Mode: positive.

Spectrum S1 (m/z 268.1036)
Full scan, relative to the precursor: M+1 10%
268.1036:16[C10H14N5O4+ precursor] 175.0293:6 137.0460:8[C5H5N4O+] 136.0620:100[C5H6N5+ protonated adenine] 119.0354:13[C5H3N4+]
Interpretation: [M+H]+ of C10H13N5O4, probably Adenosine, Nc1ncnc2c1ncn2C1OC(CO)C(O)C1O. It comes off at 31.2 min. Energy setting: 53.
Possible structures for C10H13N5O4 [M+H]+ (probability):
- 0.84 Adenosine, Nc1ncnc2c1ncn2C1OC(CO)C(O)C1O
- 0.16 not listed

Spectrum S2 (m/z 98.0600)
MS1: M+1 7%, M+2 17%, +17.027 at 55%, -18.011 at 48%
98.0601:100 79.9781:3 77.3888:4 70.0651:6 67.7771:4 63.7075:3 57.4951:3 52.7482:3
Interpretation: Ion formula C5H8NO+; adduct and structure open. This scan alone may not settle the call. It comes off at 31.2 min. Energy setting: 53.

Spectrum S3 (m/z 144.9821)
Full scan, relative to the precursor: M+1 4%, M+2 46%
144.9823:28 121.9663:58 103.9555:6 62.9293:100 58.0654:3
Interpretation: Likely inorganic or metal-containing ion. It comes off at 31.2 min. Energy setting: 53.

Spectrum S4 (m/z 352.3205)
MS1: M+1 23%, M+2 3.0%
352.3214:100[C22H42NO2+ precursor] 337.3629:3 292.0509:3 290.8824:3 114.0660:5 109.1014:4[C8H13+] 96.9652:3 95.0856:10[C7H11+] 93.0700:3 91.0543:3 90.0912:15[C4H12NO+] 81.0699:14[C6H9+] 79.0544:3[C6H7+] 72.0809:80[C4H10N+] 70.0652:10[C4H8N+] 69.0701:5[C5H9+] 67.0545:22[C5H7+] 57.0576:4 56.0498:2 55.0545:10[C4H7+] 53.0025:3[C3HO+]
Interpretation: [M+H]+ of C22H41NO2; a weak lead is 2-(dimethylamino)ethyl (9Z,12Z)-octadeca-9,12-dienoate, CCCCCC=CCC=CCCCCCCCC(=O)OCCN(C)C or something close to it. Likely class: Fatty Acyls. It comes off at 31.2 min. Energy setting: 53.
Possible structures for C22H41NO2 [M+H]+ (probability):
- 0.56 2-(dimethylamino)ethyl (9Z,12Z)-octadeca-9,12-dienoate, CCCCCC=CCC=CCCCCCCCC(=O)OCCN(C)C
- 0.05 N-(1-hydroxybutan-2-yl)octadeca-9,12-dienamide, CCCCCC=CCC=CCCCCCCCC(=O)NC(CC)CO
- 0.39 not listed

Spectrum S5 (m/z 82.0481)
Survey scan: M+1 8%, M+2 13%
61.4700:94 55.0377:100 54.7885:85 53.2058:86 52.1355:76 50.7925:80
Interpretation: Ion formula C4H5N2+; adduct and structure open. The selected precursor is its M+1 isotope peak. It comes off at 31.2 min. Energy setting: 53.

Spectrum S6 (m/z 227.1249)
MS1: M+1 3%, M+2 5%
141.7322:6 114.0663:100[C4H8N3O+] 112.8503:5 67.0617:5 63.7379:5 51.7296:4 50.8190:4
Interpretation: Ion formula C8H15N6O2+; adduct and structure open. This scan alone may not settle the call. It comes off at 31.2 min. Energy setting: 53.

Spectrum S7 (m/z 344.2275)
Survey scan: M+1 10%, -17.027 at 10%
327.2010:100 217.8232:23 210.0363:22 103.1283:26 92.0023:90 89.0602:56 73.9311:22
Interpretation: Ion formula C14H34NO8+; adduct and structure open. This scan alone may not settle the call. Some main peaks are unassigned, so the spectrum may be mixed. It comes off at 31.2 min. Energy setting: 53.

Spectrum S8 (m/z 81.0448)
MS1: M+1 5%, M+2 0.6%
81.0449:59[C4H5N2+ precursor] 54.0343:100[C3H4N+ loss of HCN] 53.9979:47
Interpretation: Ion C4H5N2+, likely [M+H]+ of C4H4N2; structure open. It comes off at 31.3 min. Energy setting: 53.
Possible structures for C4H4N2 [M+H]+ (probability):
- 0.29 Pyrimidine, c1cncnc1
- 0.07 Pyridazine, c1ccnnc1
- 0.07 Pyrazine, c1cnccn1
- 0.57 not listed

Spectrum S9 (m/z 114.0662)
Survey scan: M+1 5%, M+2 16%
114.0663:100[C4H8N3O+ precursor] 104.0820:4 86.0714:6[C3H8N3+ loss of CO] 72.0444:1[C3H6NO+ loss of CH2N2]
Interpretation: [M+H]+ of C4H7N3O, probably Creatinine, CN1CC(=O)NC1=N. It comes off at 31.3 min. Energy setting: 53.
Possible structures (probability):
- 0.71 Creatinine, CN1CC(=O)NC1=N as [M+H]+
- 0.05 Creatine, CN(CC(=O)O)C(=N)N as [M+H-H2O]+
- 0.24 not listed

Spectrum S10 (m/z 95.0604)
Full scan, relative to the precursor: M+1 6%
55.0421:2 54.0343:100[C3H4N+ loss of C2H3N]
Interpretation: Ion formula C5H7N2+; adduct and structure open. It comes off at 31.3 min. Energy setting: 53.

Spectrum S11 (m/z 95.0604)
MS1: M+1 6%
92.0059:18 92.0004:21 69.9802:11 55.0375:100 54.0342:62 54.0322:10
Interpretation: Ion formula probably C5H7N2+. Some main peaks are unassigned, so the spectrum may be mixed. It comes off at 31.3 min. Energy setting: 53.

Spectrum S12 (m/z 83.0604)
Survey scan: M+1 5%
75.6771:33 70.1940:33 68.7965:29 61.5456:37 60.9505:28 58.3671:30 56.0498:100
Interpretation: Ion formula C4H7N2+; adduct and structure open. This scan alone may not settle the call. Some main peaks are unassigned, so the spectrum may be mixed. It comes off at 31.3 min. Energy setting: 53.

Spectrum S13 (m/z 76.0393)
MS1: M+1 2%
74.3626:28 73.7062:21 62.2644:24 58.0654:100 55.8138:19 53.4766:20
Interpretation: Ion formula probably C2H6NO2+. This scan alone may not settle the call. Some main peaks are unassigned, so the spectrum may be mixed. It comes off at 31.3 min. Energy setting: 53.

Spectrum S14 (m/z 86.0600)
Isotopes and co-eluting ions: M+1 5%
86.0601:100[C4H8NO+ precursor] 68.7814:4 62.6815:3 61.5246:3 58.0655:28[C3H8N+ loss of CO] 56.5079:4 55.2266:4
Interpretation: Ion formula C4H8NO+; adduct and structure open. This scan alone may not settle the call. It comes off at 31.3 min. Energy setting: 53.
Possible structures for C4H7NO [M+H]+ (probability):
- 0.11 3-ethylaziridin-2-one, CCC1NC1=O
- 0.05 3,3-dimethylaziridin-2-one, CC1(C)NC1=O
- 0.04 2-aminobut-3-enal, C=CC(N)C=O
- 0.80 not listed

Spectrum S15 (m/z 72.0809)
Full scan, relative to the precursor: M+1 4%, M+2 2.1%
57.0451:40 56.0499:100[C3H6N+ loss of CH4] 50.8354:28
Interpretation: Ion formula C4H10N+; adduct and structure open. May be an in-source fragment. It comes off at 31.3 min. Energy setting: 53.

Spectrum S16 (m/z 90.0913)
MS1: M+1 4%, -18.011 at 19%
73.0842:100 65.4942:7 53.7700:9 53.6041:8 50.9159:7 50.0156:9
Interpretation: Ion formula probably C4H12NO+. Some main peaks are unassigned, so the spectrum may be mixed. It comes off at 31.3 min. Energy setting: 53.

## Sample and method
Organism: Mus musculus
Mass spectrometer: Thermo Q Exactive Orbitrap
Study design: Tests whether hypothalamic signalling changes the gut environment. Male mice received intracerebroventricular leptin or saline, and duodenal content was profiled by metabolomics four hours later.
Sample: material: duodenum intestinal content; treatment: intracerebroventricular leptin; dose: 3 µg per mouse; time: 4 h after injection; sample source: Intestinal content
Data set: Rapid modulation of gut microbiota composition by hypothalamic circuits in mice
